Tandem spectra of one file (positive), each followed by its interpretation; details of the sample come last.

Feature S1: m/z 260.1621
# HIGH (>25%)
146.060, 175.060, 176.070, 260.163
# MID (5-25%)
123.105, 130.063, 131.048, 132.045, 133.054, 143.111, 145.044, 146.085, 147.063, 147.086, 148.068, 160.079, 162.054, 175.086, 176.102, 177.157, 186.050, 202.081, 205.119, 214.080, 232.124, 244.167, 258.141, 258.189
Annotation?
Ion formula C16H22NO2+; adduct and structure open. A better scan would help confirm this. Some main peaks are unassigned, so the spectrum may be mixed. Retention time: 702 s.

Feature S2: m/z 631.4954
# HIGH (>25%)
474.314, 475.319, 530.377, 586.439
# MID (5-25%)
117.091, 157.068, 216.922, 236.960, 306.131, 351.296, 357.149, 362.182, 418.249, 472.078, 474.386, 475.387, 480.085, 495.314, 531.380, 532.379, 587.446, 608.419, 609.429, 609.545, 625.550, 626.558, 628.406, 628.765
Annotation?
Neutral losses: C2H7N to 586.439. Small ions: 117.091 C6H13O2+. Retention time: 711 s.

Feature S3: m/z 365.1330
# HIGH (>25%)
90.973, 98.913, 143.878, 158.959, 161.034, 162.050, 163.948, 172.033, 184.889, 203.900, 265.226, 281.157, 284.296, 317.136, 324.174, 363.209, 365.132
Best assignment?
Best ion formula, uncertain: C20H22NaO5+. A better scan would help confirm this. Some main peaks are unassigned, so the spectrum may be mixed. Retention time: 713 s.

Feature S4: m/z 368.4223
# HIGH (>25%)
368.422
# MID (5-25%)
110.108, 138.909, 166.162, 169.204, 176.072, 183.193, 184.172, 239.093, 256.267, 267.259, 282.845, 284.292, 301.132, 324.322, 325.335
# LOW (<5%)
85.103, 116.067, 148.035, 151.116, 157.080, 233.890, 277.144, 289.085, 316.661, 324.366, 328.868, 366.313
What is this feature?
Best ion formula, uncertain: C25H54N+. A better scan would help confirm this. Retention time: 720 s.

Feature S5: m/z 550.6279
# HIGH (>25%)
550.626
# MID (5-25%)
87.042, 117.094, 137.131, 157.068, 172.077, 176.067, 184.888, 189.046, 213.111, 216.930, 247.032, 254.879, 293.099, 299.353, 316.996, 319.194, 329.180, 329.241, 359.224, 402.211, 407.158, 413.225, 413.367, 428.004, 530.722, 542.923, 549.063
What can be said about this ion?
Best ion formula, uncertain: C38H80N+. Retention time: 726 s.

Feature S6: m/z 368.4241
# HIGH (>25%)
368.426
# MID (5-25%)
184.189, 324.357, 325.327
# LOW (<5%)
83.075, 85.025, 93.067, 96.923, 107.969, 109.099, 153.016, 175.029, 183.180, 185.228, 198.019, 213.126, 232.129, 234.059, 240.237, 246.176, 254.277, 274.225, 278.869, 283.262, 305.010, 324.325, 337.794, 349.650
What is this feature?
Best ion formula, uncertain: C25H54N+. A better scan would help confirm this. Retention time: 751 s.

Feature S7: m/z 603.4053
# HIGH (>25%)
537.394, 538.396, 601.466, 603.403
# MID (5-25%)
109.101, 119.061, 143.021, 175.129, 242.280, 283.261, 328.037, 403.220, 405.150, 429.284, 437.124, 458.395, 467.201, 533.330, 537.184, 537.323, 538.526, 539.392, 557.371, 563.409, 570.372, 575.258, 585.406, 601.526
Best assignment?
Small ions: 109.101 C8H13+. Retention time: 775 s.

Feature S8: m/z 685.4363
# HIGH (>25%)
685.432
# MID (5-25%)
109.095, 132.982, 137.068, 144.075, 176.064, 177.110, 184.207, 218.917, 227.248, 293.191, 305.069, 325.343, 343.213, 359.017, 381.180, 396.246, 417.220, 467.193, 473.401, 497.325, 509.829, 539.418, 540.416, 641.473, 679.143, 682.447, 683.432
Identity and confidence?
Ion formula C42H63NaO4P+; adduct and structure open. Another ion of the same compound would help confirm this. Retention time: 776 s.

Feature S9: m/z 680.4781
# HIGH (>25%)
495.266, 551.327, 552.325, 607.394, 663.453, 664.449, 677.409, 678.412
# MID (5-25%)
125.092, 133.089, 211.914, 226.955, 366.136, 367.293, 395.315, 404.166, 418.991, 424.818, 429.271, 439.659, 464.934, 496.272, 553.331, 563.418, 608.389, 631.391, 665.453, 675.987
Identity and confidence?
Neutral losses: NH3 to 663.453. Best ion formula, uncertain: C42H67NO4P+. Retention time: 778 s.

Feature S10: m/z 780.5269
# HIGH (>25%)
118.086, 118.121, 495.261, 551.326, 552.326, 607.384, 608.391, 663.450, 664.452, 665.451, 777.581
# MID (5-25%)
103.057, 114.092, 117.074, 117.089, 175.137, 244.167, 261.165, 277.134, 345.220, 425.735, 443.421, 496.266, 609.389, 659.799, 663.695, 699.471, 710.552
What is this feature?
Small ions: 118.121 C6H16NO+, 118.086 C5H12NO2+, 114.092 C6H12NO+. Retention time: 782 s.

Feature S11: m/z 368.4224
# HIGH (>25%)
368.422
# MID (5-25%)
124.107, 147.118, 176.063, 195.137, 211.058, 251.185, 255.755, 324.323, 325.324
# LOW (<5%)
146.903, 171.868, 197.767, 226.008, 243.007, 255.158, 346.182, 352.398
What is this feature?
Best ion formula, uncertain: C25H54N+. A better scan would help confirm this. Retention time: 784 s.

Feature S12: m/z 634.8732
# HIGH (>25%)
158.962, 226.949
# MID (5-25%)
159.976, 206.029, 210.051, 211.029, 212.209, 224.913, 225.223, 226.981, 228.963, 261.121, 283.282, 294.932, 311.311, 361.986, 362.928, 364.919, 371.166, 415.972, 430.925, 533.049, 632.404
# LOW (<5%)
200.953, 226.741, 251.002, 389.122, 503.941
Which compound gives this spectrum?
Reads as inorganic or metal-containing ion. A better scan would help confirm this. Retention time: 793 s.

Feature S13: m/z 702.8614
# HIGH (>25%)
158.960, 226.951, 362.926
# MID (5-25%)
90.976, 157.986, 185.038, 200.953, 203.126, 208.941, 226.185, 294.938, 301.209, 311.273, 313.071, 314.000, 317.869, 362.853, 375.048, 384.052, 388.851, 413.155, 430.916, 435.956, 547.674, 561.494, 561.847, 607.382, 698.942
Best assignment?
Reads as salt cluster ion (C7H14O21P2Na9+). A better scan would help confirm this. Retention time: 793 s.

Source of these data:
Organism: Pseudomonas aeruginosa
MS platform: maXis
Preparation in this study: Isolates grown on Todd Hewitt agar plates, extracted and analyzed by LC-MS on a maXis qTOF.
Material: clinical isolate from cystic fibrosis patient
Medium: Todd Hewitt agar
Data set: CF Strains Todd Hewitt Agar
Repository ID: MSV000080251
